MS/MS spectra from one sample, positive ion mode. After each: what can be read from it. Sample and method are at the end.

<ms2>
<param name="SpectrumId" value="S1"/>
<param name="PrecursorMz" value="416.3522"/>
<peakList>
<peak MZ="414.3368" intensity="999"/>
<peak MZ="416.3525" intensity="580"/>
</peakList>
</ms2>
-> Ion formula C27H46NO2+; adduct and structure open. tR 224 s.

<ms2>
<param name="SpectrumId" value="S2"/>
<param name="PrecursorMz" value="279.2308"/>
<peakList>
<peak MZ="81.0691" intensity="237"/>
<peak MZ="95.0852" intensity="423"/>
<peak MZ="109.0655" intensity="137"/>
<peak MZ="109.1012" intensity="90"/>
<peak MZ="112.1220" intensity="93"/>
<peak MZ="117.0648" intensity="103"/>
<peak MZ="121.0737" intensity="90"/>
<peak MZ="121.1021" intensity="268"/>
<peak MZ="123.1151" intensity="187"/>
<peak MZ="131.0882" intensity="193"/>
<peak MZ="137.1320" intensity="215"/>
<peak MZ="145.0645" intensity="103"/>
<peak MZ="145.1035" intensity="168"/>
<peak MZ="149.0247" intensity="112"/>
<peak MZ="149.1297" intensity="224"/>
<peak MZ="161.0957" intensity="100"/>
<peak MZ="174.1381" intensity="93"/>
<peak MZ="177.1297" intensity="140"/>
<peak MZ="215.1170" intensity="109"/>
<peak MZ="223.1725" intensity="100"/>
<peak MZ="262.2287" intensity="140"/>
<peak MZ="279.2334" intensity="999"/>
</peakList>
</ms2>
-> Small ions: 137.1320 C10H17+, 109.1012 C8H13+, 109.0655 C7H9O+, 95.0852 C7H11+, 81.0691 C6H9+. Formula: undetermined. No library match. tR 258 s.

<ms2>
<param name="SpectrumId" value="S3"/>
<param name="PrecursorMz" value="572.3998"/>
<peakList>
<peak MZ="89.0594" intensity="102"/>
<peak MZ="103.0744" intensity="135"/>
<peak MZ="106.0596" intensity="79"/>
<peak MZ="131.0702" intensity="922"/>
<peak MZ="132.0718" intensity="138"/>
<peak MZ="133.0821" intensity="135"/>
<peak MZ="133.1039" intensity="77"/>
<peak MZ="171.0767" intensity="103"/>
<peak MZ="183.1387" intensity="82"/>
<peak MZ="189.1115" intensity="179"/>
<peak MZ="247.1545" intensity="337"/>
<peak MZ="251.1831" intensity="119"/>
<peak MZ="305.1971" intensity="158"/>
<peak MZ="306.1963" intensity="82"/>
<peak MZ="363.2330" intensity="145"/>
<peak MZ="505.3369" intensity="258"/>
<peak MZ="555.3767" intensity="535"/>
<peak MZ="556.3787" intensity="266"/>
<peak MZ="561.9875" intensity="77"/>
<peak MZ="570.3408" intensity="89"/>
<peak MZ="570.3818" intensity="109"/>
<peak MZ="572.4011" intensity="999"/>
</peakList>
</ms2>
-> Likely formula C27H54O11 ([M+NH4]+, ion C27H58NO11+). A better scan would help confirm this. (p = 0.92). tR 281 s.

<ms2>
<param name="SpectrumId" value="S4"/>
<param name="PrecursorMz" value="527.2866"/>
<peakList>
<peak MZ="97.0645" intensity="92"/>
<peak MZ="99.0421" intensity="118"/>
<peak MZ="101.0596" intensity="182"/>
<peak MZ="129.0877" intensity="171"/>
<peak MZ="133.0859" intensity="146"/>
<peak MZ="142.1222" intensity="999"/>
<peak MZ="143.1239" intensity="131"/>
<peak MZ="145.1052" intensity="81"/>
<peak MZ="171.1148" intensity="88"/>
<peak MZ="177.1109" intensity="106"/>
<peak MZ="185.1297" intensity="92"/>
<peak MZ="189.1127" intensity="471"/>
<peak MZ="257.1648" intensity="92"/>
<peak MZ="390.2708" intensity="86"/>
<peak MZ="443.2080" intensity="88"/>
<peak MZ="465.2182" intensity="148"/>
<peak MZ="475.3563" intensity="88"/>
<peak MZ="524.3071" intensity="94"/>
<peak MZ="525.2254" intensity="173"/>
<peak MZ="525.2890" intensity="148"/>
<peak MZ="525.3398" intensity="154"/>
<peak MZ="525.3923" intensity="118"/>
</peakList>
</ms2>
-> Small ions: 133.0859 C6H13O3+. Formula: undetermined. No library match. tR 279 s.

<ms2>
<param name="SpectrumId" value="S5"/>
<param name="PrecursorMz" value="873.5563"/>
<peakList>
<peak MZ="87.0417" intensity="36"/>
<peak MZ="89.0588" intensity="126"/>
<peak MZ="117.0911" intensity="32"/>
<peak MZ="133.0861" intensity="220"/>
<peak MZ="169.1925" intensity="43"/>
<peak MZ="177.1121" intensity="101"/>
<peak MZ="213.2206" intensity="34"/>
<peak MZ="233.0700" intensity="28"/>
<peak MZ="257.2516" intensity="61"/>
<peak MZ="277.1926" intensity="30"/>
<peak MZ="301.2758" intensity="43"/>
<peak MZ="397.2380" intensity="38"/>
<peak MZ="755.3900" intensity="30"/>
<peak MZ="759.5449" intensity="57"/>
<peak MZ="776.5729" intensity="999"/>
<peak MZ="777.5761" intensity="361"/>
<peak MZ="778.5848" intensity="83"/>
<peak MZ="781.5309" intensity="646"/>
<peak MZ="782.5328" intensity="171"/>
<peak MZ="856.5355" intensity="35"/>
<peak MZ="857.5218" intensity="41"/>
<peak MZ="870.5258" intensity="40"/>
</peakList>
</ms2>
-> Small ions: 133.0861 C6H13O3+, 89.0588 C4H9O2+. Formula: undetermined. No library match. tR 342 s.

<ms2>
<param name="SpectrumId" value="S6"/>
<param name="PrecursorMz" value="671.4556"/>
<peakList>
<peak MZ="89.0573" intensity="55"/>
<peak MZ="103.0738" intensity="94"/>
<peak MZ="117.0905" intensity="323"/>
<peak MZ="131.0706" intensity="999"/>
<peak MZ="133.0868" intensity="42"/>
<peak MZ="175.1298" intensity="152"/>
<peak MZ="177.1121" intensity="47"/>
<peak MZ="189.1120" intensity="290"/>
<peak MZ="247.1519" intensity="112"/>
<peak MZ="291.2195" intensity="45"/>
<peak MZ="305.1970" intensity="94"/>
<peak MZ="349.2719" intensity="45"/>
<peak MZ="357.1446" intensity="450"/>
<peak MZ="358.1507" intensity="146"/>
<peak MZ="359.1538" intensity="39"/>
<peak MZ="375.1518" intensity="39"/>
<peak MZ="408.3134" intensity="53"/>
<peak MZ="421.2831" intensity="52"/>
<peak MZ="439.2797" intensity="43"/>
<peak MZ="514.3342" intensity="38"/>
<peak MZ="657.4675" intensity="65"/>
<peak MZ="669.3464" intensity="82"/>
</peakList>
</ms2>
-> Fragments: 131.0706 C6H11O3+, 117.0905 C6H13O2+. Tentative composition C33H67O13+. Class: Organooxygen compounds. (p = 0.63). tR 316 s.
Structure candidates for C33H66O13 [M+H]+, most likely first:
- 38% CC(O)COC(C)COC(C)COC(C)COC(C)COC(C)COC(C)COC(C)COC(C)COC(C)COCCC(=O)O
- 62% none of these

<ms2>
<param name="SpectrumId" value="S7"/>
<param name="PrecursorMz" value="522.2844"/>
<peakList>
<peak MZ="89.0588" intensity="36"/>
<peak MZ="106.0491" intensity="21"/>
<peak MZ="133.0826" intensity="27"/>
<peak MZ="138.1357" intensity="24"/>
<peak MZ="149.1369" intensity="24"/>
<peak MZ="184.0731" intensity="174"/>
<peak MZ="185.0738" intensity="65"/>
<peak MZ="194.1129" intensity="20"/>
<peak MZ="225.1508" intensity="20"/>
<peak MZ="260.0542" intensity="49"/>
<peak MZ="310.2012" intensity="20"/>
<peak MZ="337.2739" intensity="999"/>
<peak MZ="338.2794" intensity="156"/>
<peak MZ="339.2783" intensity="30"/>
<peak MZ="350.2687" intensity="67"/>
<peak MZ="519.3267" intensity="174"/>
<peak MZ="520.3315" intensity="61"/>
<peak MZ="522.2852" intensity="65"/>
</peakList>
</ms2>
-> Assigned ions: 350.2687 C21H36NO3+, 337.2739 C21H37O3+, 260.0542 C13H10NO5+, 184.0731 C5H15NO4P+. Tentatively the lipid LPS 18:2 (C24H44NO9P, [M+H]+). (p = 0.54). tR 320 s.

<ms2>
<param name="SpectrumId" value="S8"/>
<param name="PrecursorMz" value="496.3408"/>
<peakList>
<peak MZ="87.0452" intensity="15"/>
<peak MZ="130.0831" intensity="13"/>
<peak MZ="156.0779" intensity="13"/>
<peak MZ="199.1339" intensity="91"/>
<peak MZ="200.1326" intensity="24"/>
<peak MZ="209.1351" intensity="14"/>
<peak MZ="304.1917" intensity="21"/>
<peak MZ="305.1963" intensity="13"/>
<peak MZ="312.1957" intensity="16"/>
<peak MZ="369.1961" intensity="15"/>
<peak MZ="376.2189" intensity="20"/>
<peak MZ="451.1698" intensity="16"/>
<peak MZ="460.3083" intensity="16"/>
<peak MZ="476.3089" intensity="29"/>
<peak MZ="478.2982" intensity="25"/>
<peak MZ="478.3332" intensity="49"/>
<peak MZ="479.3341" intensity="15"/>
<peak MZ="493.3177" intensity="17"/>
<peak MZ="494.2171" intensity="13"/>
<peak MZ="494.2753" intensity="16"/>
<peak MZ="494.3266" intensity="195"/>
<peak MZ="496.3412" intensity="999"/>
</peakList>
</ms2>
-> Candidate ion formulas, none certain: C31H46NO4+ 0.88. The first would be C31H45NO4 as [M+H]+. If C31H46NO4+: peaks explained: 478.3332 C31H44NO3+, 312.1957 C20H26NO2+, 304.1917 C18H26NO3+. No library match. tR 241 s.

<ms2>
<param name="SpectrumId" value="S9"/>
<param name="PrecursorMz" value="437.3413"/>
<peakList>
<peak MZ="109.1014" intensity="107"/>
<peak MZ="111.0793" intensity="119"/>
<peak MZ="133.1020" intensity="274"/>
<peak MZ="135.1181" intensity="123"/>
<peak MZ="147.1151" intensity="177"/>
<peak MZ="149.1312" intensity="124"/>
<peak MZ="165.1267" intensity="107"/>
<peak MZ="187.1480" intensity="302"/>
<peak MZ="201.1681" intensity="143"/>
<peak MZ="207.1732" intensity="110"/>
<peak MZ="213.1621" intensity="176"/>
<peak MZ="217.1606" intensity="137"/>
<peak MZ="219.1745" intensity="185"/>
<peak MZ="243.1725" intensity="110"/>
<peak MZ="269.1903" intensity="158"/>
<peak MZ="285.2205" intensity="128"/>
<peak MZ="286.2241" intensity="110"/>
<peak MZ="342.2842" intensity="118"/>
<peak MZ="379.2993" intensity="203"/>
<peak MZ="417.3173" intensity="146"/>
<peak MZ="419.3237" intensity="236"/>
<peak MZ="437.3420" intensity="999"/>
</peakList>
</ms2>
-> Fragments: 379.2993 C27H39O+, 285.2205 C20H29O+, 269.1903 C19H25O+, 219.1745 C15H23O+, 213.1621 C16H21+, 187.1480 C14H19+. Tentative composition C30H45O2+. tR 314 s.

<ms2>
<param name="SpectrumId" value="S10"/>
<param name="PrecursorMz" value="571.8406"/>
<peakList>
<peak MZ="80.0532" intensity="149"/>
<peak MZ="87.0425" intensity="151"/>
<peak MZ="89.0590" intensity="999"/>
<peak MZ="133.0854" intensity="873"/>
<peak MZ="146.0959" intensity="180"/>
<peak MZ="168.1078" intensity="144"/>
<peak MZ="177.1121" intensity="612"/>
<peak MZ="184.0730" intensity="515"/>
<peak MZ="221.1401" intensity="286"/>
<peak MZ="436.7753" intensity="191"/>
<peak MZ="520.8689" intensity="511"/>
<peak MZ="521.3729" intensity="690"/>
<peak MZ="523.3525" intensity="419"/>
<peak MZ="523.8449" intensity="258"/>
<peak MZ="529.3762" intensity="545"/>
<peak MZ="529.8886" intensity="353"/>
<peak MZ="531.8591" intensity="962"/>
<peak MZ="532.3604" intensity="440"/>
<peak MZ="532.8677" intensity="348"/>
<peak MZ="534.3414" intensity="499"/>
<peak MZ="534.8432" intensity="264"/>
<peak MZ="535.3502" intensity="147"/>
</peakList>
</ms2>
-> Small ions: 146.0959 C10H12N+, 89.0590 C4H9O2+. Formula: undetermined. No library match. tR 359 s.

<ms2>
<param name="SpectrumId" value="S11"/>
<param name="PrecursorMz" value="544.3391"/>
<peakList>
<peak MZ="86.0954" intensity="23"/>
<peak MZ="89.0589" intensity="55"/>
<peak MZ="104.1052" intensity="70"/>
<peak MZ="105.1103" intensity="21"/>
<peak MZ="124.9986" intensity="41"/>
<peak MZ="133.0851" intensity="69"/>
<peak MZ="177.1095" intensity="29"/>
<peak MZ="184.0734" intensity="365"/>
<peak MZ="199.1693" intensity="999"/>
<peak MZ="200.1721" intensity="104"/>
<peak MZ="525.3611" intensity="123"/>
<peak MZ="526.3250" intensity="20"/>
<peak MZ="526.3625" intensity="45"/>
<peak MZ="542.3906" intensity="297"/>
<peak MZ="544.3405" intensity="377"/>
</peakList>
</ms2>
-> Tentatively the lipid LPC 20:4 (C28H50NO7P, [M+H]+). (p = 0.64). tR 340 s.

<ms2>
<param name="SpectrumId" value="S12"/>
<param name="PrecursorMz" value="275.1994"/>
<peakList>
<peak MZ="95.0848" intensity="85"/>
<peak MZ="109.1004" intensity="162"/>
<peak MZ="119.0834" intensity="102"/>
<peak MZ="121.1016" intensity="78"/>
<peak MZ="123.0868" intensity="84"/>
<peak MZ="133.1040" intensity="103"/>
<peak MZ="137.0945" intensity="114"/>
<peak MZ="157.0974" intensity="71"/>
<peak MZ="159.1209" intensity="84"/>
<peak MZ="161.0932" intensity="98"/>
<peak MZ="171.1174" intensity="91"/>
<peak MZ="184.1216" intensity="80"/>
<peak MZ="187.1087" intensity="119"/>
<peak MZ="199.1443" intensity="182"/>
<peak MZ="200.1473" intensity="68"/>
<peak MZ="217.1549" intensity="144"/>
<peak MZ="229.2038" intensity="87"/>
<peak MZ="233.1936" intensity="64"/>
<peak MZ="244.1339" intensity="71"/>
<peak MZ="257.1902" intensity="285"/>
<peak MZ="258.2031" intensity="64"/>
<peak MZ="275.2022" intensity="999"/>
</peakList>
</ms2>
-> Small ions: 171.1174 C13H15+, 121.1016 C9H13+, 109.1004 C8H13+, 95.0848 C7H11+. Formula: undetermined. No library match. tR 333 s.

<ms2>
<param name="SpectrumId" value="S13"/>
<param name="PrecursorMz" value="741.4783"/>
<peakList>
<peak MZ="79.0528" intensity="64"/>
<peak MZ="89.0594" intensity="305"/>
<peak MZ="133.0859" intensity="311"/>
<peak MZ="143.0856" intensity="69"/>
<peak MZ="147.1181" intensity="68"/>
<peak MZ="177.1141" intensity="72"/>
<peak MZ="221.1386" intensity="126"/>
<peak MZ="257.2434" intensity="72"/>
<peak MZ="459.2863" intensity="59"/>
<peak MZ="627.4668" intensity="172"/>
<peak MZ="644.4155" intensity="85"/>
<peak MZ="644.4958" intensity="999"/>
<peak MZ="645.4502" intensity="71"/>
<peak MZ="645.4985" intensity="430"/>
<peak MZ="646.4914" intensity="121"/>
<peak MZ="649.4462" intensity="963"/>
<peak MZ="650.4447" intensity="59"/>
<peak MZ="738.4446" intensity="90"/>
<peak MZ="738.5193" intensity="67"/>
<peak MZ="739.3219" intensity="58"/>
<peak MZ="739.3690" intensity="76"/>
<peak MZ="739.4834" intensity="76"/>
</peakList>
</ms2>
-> Small ions: 143.0856 C11H11+, 133.0859 C6H13O3+, 89.0594 C4H9O2+. Formula: undetermined. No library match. tR 341 s.

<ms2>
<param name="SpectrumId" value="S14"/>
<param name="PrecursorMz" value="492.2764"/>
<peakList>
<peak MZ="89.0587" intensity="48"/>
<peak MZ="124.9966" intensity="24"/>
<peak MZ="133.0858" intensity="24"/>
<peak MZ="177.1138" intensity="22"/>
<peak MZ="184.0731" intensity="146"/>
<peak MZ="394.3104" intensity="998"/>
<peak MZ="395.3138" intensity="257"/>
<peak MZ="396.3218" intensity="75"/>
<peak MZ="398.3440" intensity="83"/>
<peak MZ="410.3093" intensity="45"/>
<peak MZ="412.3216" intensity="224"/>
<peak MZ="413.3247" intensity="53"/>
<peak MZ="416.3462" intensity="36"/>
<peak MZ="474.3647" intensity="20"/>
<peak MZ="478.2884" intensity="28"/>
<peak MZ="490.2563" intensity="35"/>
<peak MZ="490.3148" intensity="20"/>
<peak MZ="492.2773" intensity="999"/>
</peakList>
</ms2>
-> Assigned ions: 412.3216 C27H42NO2+, 394.3104 C27H40NO+. Tentative composition C27H42NO5S+. (p = 0.77). tR 214 s.

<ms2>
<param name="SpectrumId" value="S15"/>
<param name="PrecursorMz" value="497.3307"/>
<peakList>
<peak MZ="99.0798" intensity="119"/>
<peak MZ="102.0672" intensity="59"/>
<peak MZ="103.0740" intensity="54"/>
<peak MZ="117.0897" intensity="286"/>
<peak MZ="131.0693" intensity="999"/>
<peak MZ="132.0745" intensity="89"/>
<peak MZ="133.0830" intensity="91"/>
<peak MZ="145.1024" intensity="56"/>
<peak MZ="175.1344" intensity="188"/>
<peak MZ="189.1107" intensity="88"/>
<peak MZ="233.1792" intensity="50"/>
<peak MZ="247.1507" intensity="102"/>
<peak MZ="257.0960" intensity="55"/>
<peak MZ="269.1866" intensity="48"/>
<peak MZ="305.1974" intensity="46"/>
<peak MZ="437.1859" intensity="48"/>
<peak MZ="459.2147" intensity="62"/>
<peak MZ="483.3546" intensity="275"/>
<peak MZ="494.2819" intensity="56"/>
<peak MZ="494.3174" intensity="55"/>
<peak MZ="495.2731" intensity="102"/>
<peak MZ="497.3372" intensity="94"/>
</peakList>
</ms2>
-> Tentative composition C24H49O10+. (p = 0.61). tR 264 s.
Structure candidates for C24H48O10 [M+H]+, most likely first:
- 15% CC(O)COC(C)COC(C)COC(C)COC(C)COC(C)COC(C)COCCC(=O)O
- 7% CC(O)COC(C)COC(C)COC(C)C(=O)OC(C)COC(C)COC(C)COC(C)CO
- 78% none of these

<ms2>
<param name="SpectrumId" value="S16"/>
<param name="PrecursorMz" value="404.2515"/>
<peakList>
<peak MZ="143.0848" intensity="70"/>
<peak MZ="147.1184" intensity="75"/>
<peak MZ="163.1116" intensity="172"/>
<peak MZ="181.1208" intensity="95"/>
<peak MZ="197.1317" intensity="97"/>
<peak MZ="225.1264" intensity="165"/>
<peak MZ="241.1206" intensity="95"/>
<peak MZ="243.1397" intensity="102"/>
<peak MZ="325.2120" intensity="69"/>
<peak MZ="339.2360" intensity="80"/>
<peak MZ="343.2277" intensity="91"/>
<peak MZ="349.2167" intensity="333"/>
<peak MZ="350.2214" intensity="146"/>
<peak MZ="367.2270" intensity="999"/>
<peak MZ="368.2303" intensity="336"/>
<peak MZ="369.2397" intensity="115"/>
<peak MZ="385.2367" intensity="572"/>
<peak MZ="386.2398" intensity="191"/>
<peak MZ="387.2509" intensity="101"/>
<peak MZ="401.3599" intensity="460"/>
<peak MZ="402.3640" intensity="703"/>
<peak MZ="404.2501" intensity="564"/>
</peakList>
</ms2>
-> Ion formula C24H35O5+; adduct and structure open. The selected precursor is its M+1 isotope peak. (p = 0.91). tR 267 s.

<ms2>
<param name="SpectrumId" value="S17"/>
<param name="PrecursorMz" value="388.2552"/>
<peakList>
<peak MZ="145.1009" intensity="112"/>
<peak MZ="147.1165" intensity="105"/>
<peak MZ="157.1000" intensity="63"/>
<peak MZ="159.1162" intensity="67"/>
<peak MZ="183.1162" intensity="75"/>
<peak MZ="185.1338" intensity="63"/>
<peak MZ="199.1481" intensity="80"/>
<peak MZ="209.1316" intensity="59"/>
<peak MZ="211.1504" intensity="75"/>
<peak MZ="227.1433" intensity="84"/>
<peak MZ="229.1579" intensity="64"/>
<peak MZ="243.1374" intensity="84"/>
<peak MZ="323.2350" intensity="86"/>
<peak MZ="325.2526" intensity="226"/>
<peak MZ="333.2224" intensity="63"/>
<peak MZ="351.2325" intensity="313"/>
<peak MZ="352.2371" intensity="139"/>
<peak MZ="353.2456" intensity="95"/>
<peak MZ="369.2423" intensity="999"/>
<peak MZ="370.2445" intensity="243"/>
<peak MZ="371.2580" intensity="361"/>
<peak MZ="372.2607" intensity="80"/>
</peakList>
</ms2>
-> Small ions: 159.1162 C12H15+, 147.1165 C11H15+, 145.1009 C11H13+. Formula: undetermined. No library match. tR 304 s.

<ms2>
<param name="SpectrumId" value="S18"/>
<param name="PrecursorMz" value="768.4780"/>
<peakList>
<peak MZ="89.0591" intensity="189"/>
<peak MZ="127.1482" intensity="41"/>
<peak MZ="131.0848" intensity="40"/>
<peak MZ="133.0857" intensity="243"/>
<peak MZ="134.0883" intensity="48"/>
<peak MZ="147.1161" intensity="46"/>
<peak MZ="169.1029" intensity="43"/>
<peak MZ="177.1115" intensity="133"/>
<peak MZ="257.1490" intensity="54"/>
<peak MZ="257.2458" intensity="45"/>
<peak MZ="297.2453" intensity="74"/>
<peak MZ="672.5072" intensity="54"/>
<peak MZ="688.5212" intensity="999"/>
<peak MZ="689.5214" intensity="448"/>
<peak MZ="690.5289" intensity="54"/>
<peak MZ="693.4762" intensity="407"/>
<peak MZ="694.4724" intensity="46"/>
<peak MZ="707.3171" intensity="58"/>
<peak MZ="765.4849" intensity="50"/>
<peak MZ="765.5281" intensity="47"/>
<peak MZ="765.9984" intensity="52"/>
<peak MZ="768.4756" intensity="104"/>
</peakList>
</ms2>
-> Neutral losses: SO3 to 688.5212. Small ions: 89.0591 C4H9O2+. Formula: undetermined. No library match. tR 355 s.

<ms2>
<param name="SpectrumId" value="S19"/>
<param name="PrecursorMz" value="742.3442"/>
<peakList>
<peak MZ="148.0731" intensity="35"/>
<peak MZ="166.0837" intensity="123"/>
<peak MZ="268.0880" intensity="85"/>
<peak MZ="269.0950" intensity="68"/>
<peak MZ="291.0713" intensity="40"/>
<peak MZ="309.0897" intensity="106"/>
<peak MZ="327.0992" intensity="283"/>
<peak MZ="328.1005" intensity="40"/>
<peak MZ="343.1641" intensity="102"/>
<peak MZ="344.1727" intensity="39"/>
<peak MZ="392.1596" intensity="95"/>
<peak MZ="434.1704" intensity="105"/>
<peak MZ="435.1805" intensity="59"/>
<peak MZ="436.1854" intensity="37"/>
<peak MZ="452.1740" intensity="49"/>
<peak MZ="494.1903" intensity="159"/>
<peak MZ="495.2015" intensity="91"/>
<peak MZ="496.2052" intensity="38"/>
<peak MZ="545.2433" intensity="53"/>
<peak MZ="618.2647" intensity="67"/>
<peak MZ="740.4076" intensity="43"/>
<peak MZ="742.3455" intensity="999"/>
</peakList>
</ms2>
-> Candidate ion formulas, none certain: C39H52NO13+ 0.13. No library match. tR 230 s.

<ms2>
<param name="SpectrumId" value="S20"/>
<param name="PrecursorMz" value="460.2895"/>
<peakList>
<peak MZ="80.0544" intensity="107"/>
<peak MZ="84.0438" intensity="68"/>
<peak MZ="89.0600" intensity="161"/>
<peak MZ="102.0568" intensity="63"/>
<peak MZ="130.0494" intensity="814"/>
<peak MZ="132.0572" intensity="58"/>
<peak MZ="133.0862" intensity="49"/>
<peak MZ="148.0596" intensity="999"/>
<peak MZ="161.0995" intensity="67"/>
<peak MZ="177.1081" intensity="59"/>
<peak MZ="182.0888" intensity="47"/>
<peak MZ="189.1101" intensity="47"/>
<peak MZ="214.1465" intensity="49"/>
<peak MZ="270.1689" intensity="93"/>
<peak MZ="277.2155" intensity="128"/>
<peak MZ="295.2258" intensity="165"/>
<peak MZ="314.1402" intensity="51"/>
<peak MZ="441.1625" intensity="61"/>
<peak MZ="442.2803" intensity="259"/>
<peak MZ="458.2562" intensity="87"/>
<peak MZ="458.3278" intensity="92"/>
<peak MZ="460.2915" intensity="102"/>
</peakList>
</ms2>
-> Assigned ions: 442.2803 C23H40NO7+, 295.2258 C18H31O3+, 277.2155 C18H29O2+, 148.0596 C5H10NO4+, 130.0494 C5H8NO3+, 89.0600 C4H9O2+. Tentative composition C23H42NO8+. (p = 0.60). tR 237 s.

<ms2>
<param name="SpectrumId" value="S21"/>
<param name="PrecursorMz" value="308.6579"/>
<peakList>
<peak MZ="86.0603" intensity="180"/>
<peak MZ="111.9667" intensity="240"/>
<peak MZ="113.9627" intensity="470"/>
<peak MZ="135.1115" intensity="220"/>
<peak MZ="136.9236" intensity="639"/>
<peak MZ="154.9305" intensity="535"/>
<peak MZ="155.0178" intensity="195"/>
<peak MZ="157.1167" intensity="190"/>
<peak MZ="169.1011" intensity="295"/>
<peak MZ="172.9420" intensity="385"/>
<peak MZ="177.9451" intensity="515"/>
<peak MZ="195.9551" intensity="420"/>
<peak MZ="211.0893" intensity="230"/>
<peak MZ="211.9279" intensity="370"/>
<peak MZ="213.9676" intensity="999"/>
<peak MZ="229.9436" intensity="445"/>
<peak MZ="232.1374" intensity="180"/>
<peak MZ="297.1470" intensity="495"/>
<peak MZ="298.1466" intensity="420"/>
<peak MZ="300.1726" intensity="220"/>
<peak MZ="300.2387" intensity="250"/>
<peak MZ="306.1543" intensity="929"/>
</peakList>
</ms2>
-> Small ions: 86.0603 C4H8NO+. Formula: undetermined. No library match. tR 234 s.

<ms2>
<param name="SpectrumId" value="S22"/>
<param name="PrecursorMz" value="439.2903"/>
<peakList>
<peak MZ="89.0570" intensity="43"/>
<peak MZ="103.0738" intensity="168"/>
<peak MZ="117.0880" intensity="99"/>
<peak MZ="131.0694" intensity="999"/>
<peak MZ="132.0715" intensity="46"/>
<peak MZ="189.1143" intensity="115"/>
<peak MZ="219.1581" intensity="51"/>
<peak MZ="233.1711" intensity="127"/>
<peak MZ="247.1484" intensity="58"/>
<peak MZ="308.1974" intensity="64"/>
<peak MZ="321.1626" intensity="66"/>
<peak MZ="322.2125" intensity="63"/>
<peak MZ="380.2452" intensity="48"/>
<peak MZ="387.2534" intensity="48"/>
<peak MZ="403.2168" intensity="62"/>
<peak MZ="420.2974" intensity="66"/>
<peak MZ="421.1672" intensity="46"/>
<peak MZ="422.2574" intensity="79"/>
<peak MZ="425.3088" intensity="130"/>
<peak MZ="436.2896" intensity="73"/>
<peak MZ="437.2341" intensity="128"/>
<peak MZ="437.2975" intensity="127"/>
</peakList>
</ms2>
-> Tentative composition C21H43O9+. This ion alone may not settle the call. (p = 0.82). tR 245 s.

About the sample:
Source: Homo sapiens
Acquired on: maXis
Study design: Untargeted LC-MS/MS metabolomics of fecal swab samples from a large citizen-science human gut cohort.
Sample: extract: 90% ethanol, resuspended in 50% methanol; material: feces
Dataset: AmericanGut3K dataset
Tags: Fecal
